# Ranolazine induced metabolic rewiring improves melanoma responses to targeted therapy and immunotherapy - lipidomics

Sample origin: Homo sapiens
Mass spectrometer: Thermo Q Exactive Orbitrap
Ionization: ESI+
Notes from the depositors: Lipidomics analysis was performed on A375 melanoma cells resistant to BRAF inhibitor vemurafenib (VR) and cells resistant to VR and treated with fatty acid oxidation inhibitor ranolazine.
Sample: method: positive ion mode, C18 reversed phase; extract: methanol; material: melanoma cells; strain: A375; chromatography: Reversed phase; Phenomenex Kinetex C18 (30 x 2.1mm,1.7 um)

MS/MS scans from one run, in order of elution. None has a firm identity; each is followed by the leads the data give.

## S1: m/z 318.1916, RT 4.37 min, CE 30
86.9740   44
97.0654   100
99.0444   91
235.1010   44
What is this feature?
Ion formula probably C15H28NO6+. This scan alone may not settle the call. Estimated probability 0.87.
Peak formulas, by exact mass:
  m/z 99.0444 C5H7O2+
  m/z 97.0654 C6H9O+

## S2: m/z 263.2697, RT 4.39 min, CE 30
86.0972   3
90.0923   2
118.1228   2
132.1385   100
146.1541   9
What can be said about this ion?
The ion at 132.1385 would be the monomer if this is a proton-bound dimer. Fragments with one fitting formula: 146.1541 C8H20NO+, 132.1385 C7H18NO+. No formula scored well. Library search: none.

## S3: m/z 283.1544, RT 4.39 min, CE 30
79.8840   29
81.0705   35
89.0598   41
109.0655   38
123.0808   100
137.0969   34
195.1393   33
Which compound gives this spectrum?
Ion formula probably C15H23O5+. Estimated probability 0.89. The spectrum may be mixed.
Peak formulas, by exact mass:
  m/z 195.1393 C12H19O2+ (loss of C3H4O3)
  m/z 137.0969 C9H13O+ (loss of C6H10O4)
  m/z 123.0808 C8H11O+ (loss of C7H12O4)
  m/z 109.0655 C7H9O+ (loss of C8H14O4)
  m/z 89.0598 C4H9O2+ (loss of C11H14O3)
  m/z 81.0705 C6H9+
Possible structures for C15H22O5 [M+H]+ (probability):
  2,5,8,11,14-Pentadecanepentone, CC(=O)CCC(=O)CCC(=O)CCC(=O)CCC(C)=O, p=0.11
  CCOC(=O)C(C(=O)OCC)C1(C)CC(=O)C(C)=C1C, p=0.03
  none of these, p=0.86
